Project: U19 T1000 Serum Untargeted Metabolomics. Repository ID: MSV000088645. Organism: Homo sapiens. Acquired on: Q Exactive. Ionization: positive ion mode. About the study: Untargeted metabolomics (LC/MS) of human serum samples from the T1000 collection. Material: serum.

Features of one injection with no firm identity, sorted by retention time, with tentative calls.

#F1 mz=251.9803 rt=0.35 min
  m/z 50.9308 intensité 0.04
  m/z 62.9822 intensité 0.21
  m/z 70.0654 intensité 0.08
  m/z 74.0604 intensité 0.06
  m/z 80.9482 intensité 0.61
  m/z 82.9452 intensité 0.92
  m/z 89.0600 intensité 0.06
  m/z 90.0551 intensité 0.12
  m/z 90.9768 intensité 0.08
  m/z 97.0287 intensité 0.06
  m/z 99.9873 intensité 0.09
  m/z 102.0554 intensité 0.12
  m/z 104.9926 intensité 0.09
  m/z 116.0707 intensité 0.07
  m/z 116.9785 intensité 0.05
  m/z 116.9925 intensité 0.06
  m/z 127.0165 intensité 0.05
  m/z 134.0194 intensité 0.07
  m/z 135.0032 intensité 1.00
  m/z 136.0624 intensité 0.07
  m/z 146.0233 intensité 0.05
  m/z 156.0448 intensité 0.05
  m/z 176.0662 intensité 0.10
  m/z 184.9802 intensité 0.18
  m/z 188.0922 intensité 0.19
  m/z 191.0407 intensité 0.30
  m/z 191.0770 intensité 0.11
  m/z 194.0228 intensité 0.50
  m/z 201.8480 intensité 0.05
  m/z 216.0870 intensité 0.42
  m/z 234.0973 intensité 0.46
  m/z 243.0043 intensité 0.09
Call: By mass alone: 97.0287 C5H5O2+. No confident formula. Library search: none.

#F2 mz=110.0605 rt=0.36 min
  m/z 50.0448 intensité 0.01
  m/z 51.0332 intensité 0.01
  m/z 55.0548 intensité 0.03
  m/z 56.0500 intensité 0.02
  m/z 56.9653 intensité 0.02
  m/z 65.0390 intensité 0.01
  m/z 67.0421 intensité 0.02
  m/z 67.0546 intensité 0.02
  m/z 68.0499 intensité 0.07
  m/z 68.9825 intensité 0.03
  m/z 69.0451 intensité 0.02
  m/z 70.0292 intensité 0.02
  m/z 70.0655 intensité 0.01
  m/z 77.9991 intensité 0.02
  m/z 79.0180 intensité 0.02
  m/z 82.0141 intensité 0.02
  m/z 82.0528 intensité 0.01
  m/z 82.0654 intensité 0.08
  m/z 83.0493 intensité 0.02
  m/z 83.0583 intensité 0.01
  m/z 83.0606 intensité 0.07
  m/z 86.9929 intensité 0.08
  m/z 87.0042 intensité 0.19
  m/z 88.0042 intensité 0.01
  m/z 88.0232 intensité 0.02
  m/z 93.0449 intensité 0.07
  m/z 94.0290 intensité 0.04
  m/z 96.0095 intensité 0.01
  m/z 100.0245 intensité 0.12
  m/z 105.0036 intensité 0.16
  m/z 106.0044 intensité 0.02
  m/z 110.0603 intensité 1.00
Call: Composition C6H8NO+; not identified further. This scan alone may not settle the call.

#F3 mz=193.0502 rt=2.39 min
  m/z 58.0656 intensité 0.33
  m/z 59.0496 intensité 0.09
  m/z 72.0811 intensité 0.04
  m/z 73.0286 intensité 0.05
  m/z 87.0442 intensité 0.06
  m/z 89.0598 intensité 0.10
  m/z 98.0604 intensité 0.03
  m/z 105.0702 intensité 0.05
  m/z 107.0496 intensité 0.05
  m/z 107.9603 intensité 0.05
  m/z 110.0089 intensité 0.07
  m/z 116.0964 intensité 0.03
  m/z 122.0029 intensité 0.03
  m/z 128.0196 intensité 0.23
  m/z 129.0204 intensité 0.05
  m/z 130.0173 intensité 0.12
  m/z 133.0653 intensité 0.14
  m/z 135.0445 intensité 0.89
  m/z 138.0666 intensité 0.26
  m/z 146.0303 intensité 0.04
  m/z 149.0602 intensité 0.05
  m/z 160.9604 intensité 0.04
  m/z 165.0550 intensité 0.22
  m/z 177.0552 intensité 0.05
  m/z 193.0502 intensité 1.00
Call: Best ion formula, uncertain: C10H9O4+.
Annotated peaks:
73.0286 = C3H5O2+
105.0702 = C8H9+ (loss of C2O4)
107.0496 = C7H7O+ (loss of C3H2O3)
135.0445 = C8H7O2+ (loss of C2H2O2)
149.0602 = C9H9O2+ (loss of CO2)
165.0550 = C9H9O3+ (loss of CO)
193.0502 = C10H9O4+ precursor

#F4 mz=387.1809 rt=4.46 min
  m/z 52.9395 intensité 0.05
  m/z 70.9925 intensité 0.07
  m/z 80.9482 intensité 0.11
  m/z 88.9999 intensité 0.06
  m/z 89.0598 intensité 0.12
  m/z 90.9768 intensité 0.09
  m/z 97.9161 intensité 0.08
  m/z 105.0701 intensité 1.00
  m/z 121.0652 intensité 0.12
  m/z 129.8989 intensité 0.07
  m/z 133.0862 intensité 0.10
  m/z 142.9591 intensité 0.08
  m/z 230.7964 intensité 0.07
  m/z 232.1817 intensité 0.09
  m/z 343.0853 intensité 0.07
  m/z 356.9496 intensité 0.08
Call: Tentatively Cc1ccc(C2OC3COC(c4ccc(C)cc4)OC3C(C(O)CO)O2)cc1 (C22H26O6, [M+H]+).
Candidates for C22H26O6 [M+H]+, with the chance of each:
Cc1ccc(C2OC3COC(c4ccc(C)cc4)OC3C(C(O)CO)O2)cc1, p=0.66
other, p=0.34
Annotated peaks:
105.0701 = C8H9+
121.0652 = C8H9O+

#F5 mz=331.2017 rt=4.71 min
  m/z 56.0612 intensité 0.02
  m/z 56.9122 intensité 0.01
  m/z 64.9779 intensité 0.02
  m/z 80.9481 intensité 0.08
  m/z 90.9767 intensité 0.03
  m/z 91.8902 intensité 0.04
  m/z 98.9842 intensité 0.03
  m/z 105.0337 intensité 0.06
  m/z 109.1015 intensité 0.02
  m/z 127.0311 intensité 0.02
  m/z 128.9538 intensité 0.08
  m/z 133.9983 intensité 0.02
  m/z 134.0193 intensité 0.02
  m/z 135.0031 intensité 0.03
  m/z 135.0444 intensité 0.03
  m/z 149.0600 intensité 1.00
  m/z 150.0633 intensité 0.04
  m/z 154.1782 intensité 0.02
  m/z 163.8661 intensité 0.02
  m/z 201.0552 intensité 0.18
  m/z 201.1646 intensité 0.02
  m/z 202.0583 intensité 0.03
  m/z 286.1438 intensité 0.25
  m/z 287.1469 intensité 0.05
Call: Losses from the precursor: C2H7N to 286.1438. Ranked ion formulas (unconfirmed): C19H27N2O3+, score 0.37. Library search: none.

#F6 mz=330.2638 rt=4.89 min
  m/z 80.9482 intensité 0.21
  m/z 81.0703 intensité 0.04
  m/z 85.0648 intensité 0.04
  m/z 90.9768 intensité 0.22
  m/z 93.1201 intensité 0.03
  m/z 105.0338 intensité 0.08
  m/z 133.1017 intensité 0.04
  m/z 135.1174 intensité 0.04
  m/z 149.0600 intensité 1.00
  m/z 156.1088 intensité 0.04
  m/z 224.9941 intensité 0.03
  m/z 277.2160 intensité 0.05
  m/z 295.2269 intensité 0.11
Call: Best ion formula, uncertain: C18H36NO4+.
Annotated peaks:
105.0338 = C7H5O+
133.1017 = C10H13+
149.0600 = C9H9O2+
277.2160 = C18H29O2+ (loss of 2 H2O + NH3)
295.2269 = C18H31O3+ (loss of H2O + NH3)

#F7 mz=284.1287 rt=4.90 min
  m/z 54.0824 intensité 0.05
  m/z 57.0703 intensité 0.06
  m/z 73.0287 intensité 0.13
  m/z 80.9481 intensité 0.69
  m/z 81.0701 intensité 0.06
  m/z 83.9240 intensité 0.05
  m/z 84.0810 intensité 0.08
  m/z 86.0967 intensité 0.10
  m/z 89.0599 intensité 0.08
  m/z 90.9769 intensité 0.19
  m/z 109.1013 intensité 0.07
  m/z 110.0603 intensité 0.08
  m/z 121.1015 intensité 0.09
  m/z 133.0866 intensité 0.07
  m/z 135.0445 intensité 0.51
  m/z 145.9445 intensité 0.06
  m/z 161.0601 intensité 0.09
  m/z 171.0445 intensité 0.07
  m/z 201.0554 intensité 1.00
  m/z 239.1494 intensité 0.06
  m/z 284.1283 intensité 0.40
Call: Ion C17H18NO3+, likely [M+H]+ of C17H17NO3; structure open. Class: Benzodioxoles.
Candidates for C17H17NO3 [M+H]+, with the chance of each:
O=C(C=CC=Cc1ccc2c(c1)OCO2)N1C=CCCC1 (in silico), p=0.11
other, p=0.89
Annotated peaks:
57.0703 = C4H9+
73.0287 = C3H5O2+
81.0701 = C6H9+
84.0810 = C5H10N+
86.0967 = C5H12N+
109.1013 = C8H13+
110.0603 = C6H8NO+
121.1015 = C9H13+
135.0445 = C8H7O2+
161.0601 = C10H9O2+
171.0445 = C11H7O2+
201.0554 = C12H9O3+ (loss of C5H9N)
284.1283 = C17H18NO3+ precursor

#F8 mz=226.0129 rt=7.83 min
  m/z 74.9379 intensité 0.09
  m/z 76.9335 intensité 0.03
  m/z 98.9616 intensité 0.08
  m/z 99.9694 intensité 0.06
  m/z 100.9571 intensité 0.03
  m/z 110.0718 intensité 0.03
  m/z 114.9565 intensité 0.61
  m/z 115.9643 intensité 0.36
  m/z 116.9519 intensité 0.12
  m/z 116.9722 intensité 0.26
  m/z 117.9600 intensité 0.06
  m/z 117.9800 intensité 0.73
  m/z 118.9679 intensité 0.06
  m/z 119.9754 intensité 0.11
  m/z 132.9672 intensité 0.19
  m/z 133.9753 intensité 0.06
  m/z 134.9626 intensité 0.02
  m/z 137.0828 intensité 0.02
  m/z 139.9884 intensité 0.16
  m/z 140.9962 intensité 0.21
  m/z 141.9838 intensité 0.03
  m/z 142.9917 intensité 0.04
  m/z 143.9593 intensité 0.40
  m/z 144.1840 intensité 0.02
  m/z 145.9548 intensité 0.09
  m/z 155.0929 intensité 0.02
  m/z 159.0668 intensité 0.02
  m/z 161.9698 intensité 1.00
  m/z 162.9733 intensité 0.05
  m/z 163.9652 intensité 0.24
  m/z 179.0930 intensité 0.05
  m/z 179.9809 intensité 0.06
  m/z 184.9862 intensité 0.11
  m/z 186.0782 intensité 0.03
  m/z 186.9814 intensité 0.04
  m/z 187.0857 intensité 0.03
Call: Likely inorganic or metal-containing ion.
